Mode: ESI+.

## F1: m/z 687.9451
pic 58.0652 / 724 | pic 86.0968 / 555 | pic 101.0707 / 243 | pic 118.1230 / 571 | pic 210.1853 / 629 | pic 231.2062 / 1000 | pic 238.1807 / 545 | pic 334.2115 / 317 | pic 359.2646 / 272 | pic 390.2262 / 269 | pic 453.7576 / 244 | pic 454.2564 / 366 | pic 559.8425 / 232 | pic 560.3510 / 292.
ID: Small ions: 118.1230 C6H16NO+, 101.0707 C4H9N2O+, 86.0968 C5H12N+, 58.0652 C3H8N+. Commonly read as 86.0968 (leucine or isoleucine immonium), though other structures fit. Eluted at 647 s.

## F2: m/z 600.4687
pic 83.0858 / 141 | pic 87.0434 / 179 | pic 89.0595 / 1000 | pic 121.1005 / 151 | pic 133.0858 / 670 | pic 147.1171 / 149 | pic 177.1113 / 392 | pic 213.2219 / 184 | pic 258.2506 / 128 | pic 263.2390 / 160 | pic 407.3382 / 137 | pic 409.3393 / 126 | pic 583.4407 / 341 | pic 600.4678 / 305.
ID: Peaks explained: 177.1113 C8H17O4+, 133.0858 C6H13O3+, 89.0595 C4H9O2+. Tentatively Polidocanol, CCCCCCCCCCCCOCCOCCOCCOCCOCCOCCOCCOCCOCCO or a related isomer (C30H62O10, [M+NH4]+). Class: Organooxygen compounds. Confidence 0.61. Eluted at 650 s.
Possible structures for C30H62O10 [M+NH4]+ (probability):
- Polidocanol, CCCCCCCCCCCCOCCOCCOCCOCCOCCOCCOCCOCCOCCO: 0.61
- CCCCCCCCCCCCC(O)COCCOCCOCCOCCOCCOCCOCCOCCO: 0.04
- something else: 0.35

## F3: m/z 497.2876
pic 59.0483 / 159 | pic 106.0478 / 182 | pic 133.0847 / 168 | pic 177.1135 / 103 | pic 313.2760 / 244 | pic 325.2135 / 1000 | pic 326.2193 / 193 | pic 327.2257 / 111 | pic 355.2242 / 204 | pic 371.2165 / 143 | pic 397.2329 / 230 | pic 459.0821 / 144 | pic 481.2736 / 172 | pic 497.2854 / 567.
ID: Ion formula C28H42NaO6+; adduct and structure open. This ion alone may not settle the call. Eluted at 653 s.

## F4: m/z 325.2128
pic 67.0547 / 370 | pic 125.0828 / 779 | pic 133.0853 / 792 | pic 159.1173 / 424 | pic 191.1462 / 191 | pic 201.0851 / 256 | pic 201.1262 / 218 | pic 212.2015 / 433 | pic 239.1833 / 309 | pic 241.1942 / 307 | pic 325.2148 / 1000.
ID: Small ions: 159.1173 C12H15+, 67.0547 C5H7+. Eluted at 654 s.

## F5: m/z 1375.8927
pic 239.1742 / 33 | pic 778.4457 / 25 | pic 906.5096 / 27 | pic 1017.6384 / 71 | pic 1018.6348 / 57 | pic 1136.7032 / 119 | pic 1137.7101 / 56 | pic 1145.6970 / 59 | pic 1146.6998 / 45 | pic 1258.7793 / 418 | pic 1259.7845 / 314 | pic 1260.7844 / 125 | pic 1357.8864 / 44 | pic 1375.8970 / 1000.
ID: Fragments: 1258.7793 C61H104N13O15+, 1146.6998 C57H96N9O15+, 1136.7032 C53H94N13O14+, 1017.6384 C54H89N4O14+. Tentatively CC=CCC(C)C(O)C(NC(=O)C1CCCN1C(=O)C(C)(C)NC(=O)CCCCCCCCC)C(=O)NC(C)(C)C(=O)NC(CCC(N)=O)C(=O)NC(CCC(N)=O)C(=O)NC(C)(C)C(=O)NC(C)(C)C(=O)NC(CCC(N)=O)C(=O)NC(CC(C)C)C(=O)NC(CO)CC(C)C or a related isomer (C67H118N14O16, [M+H]+). Confidence 0.50. Eluted at 660 s.
Possible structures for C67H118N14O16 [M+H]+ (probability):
- CC=CCC(C)C(O)C(NC(=O)C1CCCN1C(=O)C(C)(C)NC(=O)CCCCCCCCC)C(=O)NC(C)(C)C(=O)NC(CCC(N)=O)C(=O)NC(CCC(N)=O)C(=O)NC(C)(C)C(=O)NC(C)(C)C(=O)NC(CCC(N)=O)C(=O)NC(CC(C)C)C(=O)NC(CO)CC(C)C: 0.18
- something else: 0.82

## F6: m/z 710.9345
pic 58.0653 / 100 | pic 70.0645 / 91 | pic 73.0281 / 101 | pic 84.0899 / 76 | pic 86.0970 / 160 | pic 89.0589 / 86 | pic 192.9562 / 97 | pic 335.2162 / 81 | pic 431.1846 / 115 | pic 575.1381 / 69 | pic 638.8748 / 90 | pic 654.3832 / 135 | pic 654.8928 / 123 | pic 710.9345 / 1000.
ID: Small ions: 73.0281 C3H5O2+, 58.0653 C3H8N+. Eluted at 664 s.

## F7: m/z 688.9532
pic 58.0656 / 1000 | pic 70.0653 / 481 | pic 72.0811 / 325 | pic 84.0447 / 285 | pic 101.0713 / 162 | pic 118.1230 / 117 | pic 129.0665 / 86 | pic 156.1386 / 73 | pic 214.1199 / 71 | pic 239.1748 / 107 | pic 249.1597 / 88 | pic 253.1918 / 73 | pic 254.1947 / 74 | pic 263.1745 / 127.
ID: Small ions: 156.1386 C9H18NO+, 118.1230 C6H16NO+, 101.0713 C4H9N2O+, 84.0447 C4H6NO+, 72.0811 C4H10N+, 70.0653 C4H8N+, 58.0656 C3H8N+. Commonly read as 84.0447 (glutamate or glutamine fragment), 70.0653 (proline immonium), though other structures fit. Eluted at 669 s.

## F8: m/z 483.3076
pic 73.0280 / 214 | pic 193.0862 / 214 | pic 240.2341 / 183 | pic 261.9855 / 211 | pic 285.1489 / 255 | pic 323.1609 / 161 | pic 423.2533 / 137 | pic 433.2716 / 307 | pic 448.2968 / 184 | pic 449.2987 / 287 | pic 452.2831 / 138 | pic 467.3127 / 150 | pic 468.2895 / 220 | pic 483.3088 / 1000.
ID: Small ions: 73.0280 C3H5O2+. Eluted at 669 s.

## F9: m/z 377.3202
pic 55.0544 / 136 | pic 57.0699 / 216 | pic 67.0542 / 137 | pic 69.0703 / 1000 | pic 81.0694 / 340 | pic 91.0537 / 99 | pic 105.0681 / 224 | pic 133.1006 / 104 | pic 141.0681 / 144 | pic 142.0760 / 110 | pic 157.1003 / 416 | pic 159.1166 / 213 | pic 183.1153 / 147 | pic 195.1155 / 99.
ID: Ion formula C28H41+; adduct and structure open. Class: Steroids and steroid derivatives. A better scan would help confirm this. Confidence 0.94. Eluted at 671 s.

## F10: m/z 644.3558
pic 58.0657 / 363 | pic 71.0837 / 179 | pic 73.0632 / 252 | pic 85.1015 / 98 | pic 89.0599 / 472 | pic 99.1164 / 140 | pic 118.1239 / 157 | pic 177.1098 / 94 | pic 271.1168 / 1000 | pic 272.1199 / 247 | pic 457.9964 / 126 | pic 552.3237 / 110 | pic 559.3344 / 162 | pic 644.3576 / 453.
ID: Small ions: 99.1164 C7H15+, 89.0599 C4H9O2+, 85.1015 C6H13+. Commonly read as 89.0599 (polyethylene glycol unit), though other structures fit. Eluted at 673 s.

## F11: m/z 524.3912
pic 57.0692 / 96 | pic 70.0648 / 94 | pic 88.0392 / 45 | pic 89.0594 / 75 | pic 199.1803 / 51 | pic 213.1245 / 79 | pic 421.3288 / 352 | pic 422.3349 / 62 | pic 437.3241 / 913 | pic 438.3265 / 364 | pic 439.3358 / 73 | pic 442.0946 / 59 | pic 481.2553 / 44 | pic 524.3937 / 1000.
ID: Small ions: 89.0594 C4H9O2+, 70.0648 C4H8N+. Eluted at 681 s.

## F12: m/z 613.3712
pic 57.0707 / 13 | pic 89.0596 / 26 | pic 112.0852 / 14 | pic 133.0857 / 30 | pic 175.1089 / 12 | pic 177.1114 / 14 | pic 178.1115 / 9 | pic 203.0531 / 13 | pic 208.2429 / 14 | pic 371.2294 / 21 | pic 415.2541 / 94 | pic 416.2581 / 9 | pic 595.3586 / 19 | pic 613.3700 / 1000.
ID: Tentative composition C34H54NaO8+. A better scan would help confirm this. Eluted at 683 s.

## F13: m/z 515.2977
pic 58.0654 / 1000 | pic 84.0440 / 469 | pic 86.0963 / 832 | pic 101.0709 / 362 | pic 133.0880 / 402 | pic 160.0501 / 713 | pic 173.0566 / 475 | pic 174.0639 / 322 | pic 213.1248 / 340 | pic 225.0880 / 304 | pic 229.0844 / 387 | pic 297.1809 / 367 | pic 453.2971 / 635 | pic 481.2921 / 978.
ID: Small ions: 101.0709 C4H9N2O+, 86.0963 C5H12N+, 58.0654 C3H8N+. Commonly read as 86.0963 (leucine or isoleucine immonium), though other structures fit. Eluted at 690 s.

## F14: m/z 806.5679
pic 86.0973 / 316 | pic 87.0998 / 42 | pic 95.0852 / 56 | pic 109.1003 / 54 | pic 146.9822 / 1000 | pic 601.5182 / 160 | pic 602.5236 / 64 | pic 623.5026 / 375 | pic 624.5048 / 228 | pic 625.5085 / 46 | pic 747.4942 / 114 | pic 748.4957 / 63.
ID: Mass differences fit C3H9N to 747.4942. Fragments: 747.4942 C41H73NaO8P+, 146.9822 C2H5NaO4P+, 86.0973 C5H12N+. Tentative composition C44H82NNaO8P+. Class: Glycerophospholipids. Confidence 0.88. Eluted at 692 s.

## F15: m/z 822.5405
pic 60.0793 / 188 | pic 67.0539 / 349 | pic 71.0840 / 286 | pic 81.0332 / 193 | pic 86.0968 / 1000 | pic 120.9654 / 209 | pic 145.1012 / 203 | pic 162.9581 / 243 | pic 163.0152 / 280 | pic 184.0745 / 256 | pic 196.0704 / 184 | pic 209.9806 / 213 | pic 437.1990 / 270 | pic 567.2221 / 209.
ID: Small ions: 145.1012 C11H13+, 86.0968 C5H12N+, 81.0332 C5H5O+, 67.0539 C5H7+. Eluted at 701 s.

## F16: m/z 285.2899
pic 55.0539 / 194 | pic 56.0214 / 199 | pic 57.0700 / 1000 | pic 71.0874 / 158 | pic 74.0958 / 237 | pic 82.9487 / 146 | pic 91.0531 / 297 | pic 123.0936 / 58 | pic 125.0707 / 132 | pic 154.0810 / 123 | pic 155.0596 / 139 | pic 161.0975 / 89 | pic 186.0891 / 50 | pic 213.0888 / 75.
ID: Tentative composition C17H37N2O+. The call may need more than this one scan. Confidence 0.81. Eluted at 705 s.

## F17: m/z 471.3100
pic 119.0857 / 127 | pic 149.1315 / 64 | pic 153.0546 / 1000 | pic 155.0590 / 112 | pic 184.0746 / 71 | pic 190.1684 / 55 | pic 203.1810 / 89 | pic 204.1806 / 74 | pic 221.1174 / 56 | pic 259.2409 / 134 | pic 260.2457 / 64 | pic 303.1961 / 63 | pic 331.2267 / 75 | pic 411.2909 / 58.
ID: Ion C29H43O5+, likely [M+H]+ of C29H42O5; structure open. Confidence 0.81. Eluted at 707 s.
Possible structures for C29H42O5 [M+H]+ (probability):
- Sesquicillin A, C=C1CCC2C(C)(CCC=C(C)C)C(OC(C)=O)CCC2(C)C1Cc1c(O)c(C)c(C)oc1=O: 0.14
- something else: 0.86

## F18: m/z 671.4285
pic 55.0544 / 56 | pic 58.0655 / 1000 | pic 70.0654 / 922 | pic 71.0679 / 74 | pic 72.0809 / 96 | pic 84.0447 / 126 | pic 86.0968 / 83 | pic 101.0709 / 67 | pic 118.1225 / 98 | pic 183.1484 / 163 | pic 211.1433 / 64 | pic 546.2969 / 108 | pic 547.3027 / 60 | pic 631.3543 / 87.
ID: Small ions: 118.1225 C6H16NO+, 101.0709 C4H9N2O+, 86.0968 C5H12N+, 84.0447 C4H6NO+, 72.0809 C4H10N+, 70.0654 C4H8N+, 58.0655 C3H8N+, 55.0544 C4H7+. Commonly read as 70.0654 (proline immonium), though other structures fit. Eluted at 711 s.

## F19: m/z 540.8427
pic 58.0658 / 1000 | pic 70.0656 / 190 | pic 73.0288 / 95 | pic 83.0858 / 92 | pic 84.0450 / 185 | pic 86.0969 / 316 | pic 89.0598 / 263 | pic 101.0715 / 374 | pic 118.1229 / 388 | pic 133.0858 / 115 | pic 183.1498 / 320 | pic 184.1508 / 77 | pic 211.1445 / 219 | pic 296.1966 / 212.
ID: Small ions: 133.0858 C6H13O3+, 118.1229 C6H16NO+, 89.0598 C4H9O2+, 86.0969 C5H12N+, 83.0858 C6H11+, 73.0288 C3H5O2+, 70.0656 C4H8N+. Commonly read as 89.0598 (polyethylene glycol unit), 86.0969 (leucine or isoleucine immonium), 70.0656 (proline immonium), though other structures fit. Eluted at 715 s.

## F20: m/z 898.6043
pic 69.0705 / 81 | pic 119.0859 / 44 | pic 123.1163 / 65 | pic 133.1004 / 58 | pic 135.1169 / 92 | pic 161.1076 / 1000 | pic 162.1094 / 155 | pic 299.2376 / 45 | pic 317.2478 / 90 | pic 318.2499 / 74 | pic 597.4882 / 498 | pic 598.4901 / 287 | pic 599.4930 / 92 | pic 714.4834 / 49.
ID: Small ions: 161.1076 C10H13N2+, 135.1169 C10H15+. Eluted at 719 s.

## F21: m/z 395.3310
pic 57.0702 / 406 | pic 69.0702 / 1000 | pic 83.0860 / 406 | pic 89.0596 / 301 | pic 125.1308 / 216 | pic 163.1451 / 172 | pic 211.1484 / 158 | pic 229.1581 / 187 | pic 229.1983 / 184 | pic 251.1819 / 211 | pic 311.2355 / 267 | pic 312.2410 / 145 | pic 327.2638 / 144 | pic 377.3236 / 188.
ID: Tentative composition C28H43O+. Eluted at 720 s.

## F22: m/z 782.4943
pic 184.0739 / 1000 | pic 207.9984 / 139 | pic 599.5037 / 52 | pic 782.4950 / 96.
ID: Tentative composition C42H73NO10P+. Confidence 0.56. Eluted at 722 s.

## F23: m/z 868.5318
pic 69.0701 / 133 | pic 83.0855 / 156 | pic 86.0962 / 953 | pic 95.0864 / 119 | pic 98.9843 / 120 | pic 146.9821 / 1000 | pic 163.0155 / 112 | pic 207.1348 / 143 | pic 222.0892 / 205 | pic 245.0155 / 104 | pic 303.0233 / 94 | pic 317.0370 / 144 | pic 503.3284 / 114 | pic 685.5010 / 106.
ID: Small ions: 86.0962 C5H12N+, 83.0855 C6H11+, 69.0701 C5H9+. Commonly read as 86.0962 (leucine or isoleucine immonium), though other structures fit. Eluted at 725 s.

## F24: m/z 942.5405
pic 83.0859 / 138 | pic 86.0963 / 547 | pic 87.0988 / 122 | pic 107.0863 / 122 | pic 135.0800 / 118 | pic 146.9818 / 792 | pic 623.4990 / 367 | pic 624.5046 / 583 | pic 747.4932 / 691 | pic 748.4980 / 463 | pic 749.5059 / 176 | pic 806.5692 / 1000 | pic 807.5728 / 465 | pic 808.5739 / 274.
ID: Small ions: 86.0963 C5H12N+, 83.0859 C6H11+. Eluted at 729 s.

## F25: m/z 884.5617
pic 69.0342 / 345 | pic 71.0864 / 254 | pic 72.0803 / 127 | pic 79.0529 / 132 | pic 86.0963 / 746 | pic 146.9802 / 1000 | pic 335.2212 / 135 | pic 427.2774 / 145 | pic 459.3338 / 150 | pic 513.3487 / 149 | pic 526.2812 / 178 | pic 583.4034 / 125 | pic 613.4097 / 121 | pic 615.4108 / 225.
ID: Small ions: 86.0963 C5H12N+, 72.0803 C4H10N+. Commonly read as 86.0963 (leucine or isoleucine immonium), though other structures fit. Eluted at 734 s.

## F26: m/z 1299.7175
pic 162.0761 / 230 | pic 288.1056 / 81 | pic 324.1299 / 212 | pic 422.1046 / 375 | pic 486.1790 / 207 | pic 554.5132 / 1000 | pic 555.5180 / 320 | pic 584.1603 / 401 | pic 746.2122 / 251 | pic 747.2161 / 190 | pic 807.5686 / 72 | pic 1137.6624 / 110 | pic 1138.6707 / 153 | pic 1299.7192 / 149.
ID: Mass differences fit C6H10O5 to 1137.6624. Small ions: 162.0761 C6H12NO4+. Eluted at 742 s.

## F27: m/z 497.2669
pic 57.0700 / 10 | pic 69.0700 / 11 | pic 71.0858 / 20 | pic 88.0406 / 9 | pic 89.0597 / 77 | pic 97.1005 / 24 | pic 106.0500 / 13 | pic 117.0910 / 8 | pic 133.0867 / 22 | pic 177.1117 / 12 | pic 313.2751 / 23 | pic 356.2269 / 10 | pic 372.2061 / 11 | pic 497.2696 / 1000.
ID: Small ions: 117.0910 C6H13O2+, 106.0500 C3H8NO3+, 89.0597 C4H9O2+, 71.0858 C5H11+, 69.0700 C5H9+, 57.0700 C4H9+. Commonly read as 89.0597 (polyethylene glycol unit), though other structures fit. Eluted at 758 s.

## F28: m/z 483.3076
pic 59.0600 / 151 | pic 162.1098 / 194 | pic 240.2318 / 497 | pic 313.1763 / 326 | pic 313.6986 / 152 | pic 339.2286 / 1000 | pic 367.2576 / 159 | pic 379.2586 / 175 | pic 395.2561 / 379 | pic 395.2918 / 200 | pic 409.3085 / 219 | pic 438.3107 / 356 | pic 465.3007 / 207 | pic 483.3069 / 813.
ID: Small ions: 59.0600 C2H7N2+. Eluted at 768 s.

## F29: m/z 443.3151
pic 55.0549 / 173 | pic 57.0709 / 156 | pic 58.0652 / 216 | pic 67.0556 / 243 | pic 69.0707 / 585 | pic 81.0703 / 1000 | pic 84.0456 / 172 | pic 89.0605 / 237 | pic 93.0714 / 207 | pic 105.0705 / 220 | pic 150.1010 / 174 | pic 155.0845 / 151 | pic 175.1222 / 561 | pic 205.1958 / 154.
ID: Small ions: 81.0703 C6H9+, 58.0652 C3H8N+. Eluted at 771 s.

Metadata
Source: Tolypocladium inflatum
Instrument: 6545 Q-TOF LC/MS
Preparation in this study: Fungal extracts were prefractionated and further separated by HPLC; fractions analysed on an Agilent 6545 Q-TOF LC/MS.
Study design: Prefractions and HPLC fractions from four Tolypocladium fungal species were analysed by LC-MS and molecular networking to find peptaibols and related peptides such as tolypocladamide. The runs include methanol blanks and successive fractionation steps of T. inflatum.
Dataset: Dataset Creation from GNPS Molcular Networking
Keywords: fungi, peptaibols, peptaibiotics, tolypocladamide
